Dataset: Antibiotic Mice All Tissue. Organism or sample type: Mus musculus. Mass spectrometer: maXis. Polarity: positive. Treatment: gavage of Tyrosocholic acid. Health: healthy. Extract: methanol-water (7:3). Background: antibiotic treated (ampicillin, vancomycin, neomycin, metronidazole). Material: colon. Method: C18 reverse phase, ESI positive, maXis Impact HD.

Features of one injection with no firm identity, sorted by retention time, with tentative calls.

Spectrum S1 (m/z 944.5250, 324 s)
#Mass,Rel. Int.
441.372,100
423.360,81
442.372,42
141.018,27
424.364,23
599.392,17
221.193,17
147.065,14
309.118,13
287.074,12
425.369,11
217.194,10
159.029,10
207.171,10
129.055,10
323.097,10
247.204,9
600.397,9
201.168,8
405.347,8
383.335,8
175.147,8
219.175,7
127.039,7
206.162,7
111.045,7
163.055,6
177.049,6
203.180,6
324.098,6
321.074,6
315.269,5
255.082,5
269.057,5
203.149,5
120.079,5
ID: Small ions: 127.039 C6H7O3+, 111.045 C6H7O2+. No formula scored well. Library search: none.

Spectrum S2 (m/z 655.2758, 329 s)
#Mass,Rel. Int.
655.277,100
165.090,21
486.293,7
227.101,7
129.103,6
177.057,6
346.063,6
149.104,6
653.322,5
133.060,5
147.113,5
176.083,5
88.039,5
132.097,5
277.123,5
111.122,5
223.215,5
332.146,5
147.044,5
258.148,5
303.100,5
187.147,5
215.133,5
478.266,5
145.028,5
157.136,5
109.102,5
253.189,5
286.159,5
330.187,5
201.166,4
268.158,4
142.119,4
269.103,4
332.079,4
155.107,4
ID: Tentative composition C36H39N4O8+.
Peak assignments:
- 88.039 C3H6NO2+
- 109.102 C8H13+
- 129.103 C6H13N2O+
- 133.060 C4H9N2O3+
- 145.028 C9H5O2+
- 147.044 C9H7O2+
- 147.113 C6H15N2O2+
- 155.107 C9H15O2+
- 165.090 C10H13O2+
- 176.083 C11H12O2+•
- 177.057 C13H7N+•
- 258.148 C16H20NO2+
- 269.103 C14H13N4O2+
- 277.123 C19H17O2+
- 303.100 C20H15O3+
- 332.079 C19H12N2O4+•
- 655.277 precursor

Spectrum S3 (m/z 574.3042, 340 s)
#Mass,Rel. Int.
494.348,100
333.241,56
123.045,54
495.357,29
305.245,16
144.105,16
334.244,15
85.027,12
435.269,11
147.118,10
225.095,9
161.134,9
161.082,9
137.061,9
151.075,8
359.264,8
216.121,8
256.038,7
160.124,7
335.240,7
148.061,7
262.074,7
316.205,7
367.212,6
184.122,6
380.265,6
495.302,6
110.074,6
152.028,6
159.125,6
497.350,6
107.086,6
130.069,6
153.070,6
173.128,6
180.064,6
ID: Likely formula C28H47NO9S ([M+H]+, ion C28H48NO9S+). This scan alone may not settle the call.
Peak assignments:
- 85.027 C4H5O2+
- 107.086 C8H11+
- 130.069 C6H12NS+
- 151.075 C9H11O2+
- 153.070 C12H9+
- 180.064 C9H10NO3+
- 262.074 C10H16NO5S+
- 333.241 C21H33O3+
- 335.240 C21H35OS+
- 367.212 C20H31O6+
- 380.265 C18H38NO7+
- 494.348 C28H48NO6+ (loss of SO3)
Ranked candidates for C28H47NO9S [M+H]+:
- C[N+](C)(C)CC(CC(=O)[O-])OC(=O)CCCCCCCCCCCCCCc1cc(O)cc(OS(=O)(=O)O)c1 (in silico), p=17%
- none of these, p=83%

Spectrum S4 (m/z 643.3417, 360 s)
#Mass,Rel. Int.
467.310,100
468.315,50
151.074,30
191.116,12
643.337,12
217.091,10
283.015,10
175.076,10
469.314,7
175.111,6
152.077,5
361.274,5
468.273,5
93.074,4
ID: Tentative composition C34H52NaO10+. This scan alone may not settle the call.

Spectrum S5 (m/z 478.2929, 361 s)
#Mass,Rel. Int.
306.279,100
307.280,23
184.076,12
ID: Tentatively GP-NAE 18:2, CCCCCC=CCC=CCCCCCCCC(=O)NCCOP(=O)(O)OCC(O)CO or a related isomer (C23H44NO7P, [M+H]+). Class: Glycerophospholipids.
Peak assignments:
- 184.076 C12H10NO+
- 306.279 C20H36NO+
Ranked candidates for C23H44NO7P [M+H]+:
- GP-NAE 18:2, CCCCCC=CCC=CCCCCCCCC(=O)NCCOP(=O)(O)OCC(O)CO, p=55%
- none of these, p=45%

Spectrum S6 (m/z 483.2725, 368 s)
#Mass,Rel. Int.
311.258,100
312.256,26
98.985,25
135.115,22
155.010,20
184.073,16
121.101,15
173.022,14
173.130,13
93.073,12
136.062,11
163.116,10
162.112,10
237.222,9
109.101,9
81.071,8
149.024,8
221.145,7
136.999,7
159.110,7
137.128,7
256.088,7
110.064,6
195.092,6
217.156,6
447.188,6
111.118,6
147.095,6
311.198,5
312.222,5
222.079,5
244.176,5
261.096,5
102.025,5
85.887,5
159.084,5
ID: Small ions: 162.112 C7H16NO3+, 136.062 C5H6N5+, 121.101 C9H13+, 109.101 C8H13+. No formula scored well. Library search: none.

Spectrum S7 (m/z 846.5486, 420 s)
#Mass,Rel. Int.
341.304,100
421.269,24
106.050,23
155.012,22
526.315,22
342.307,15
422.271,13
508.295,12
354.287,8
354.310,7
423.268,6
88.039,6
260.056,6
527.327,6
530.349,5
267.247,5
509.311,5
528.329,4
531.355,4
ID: Likely formula C44H80NO12P ([M+H]+, ion C44H81NO12P+). Class: Glycerophospholipids.
Peak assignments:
- 88.039 C3H6NO2+
- 106.050 C3H8NO3+
- 341.304 C21H41O3+
- 423.268 C31H35O+
- 508.295 C28H45O6P+•
- 509.311 C28H45O8+
- 526.315 C24H49NO9P+
- 528.329 C24H51NO9P+

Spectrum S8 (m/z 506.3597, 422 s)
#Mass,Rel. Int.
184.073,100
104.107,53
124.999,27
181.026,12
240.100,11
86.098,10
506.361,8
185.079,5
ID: Tentatively the lipid LPC O-18:2 (C26H52NO6P, [M+H]+).
Peak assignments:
- 104.107 C5H14NO+
- 124.999 C2H6O4P+
- 181.026 C5H10O5P+
- 184.073 C5H15NO4P+
- 240.100 C8H19NO5P+
- 506.361 precursor

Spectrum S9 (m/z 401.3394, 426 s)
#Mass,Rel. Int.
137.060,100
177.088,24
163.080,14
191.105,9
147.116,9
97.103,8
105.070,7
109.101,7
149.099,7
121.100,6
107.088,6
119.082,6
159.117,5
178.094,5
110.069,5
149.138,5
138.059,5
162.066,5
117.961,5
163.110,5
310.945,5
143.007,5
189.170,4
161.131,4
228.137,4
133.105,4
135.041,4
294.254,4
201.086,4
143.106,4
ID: Tentative composition C27H45O2+. This scan alone may not settle the call.
Peak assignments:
- 105.070 C8H9+
- 109.101 C8H13+
- 121.100 C9H13+
- 137.060 C8H9O2+
- 143.106 C8H15O2+
- 147.116 C11H15+
- 159.117 C12H15+
Ranked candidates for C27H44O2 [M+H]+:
- CC(C)=CCCC(C)CCCC(C)CCCC1(C)CCc2cc(O)cc(C)c2O1, p=8%
- CC(=CCCC(C)CCCC1(C)CCc2cc(O)cc(C)c2O1)CCCC(C)C, p=3%
- none of these, p=89%

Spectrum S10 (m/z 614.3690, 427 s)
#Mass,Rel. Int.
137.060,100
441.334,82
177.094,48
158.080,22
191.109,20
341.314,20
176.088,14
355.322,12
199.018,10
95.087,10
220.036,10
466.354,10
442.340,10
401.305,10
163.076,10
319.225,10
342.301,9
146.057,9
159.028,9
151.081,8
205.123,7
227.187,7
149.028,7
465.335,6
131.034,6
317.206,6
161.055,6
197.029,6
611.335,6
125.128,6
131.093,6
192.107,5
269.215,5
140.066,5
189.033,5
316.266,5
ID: Tentative composition C35H52NO8+.
Peak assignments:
- 131.034 C5H7O4+
- 137.060 C8H9O2+
- 158.080 C7H12NO3+
- 159.028 C6H7O5+
- 197.029 C5H9O8+
- 220.036 C11H8O5+•
- 319.225 C20H31O3+
- 342.301 C20H40NO3+
- 355.322 C25H41N+•
- 401.305 C26H41O3+
- 441.334 C29H45O3+
- 465.335 C31H45O3+

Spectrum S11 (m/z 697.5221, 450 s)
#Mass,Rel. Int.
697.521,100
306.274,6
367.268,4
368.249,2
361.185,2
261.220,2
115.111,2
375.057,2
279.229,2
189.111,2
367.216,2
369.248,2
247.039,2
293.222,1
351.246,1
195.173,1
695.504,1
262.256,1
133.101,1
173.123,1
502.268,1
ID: Small ions: 133.101 C10H13+, 115.111 C7H15O+. No formula scored well. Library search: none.

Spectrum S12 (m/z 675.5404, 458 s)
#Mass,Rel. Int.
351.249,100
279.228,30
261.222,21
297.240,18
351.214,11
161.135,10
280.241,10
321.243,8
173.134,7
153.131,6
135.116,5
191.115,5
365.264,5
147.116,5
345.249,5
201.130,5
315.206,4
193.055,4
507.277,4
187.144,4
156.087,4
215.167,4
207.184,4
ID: Tentative composition C37H76N2O6P+. This scan alone may not settle the call.

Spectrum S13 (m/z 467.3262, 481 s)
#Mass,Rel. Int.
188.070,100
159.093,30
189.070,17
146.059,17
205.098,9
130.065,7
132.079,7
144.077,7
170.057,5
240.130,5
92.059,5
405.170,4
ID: Likely formula C29H42N2O3 ([M+H]+, ion C29H43N2O3+). Class: Carboxylic acids and derivatives. This scan alone may not settle the call.
Peak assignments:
- 130.065 C9H8N+
- 188.070 C11H10NO2+
- 189.070 C15H9+

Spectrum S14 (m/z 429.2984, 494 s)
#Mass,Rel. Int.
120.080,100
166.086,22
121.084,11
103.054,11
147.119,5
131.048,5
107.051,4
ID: Small ions: 166.086 C9H12NO2+, 120.080 C8H10N+, 103.054 C8H7+. Commonly read as 120.080 (phenylalanine immonium), though other structures fit. No formula scored well. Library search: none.

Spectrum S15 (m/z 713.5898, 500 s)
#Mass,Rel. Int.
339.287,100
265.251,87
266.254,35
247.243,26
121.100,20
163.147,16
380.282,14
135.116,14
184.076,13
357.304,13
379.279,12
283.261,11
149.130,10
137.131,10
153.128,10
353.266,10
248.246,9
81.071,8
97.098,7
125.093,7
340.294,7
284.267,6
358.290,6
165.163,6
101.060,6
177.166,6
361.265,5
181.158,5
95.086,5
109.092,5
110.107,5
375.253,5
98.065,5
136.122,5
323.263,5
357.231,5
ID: Composition C42H81O8+; not identified further. This scan alone may not settle the call.
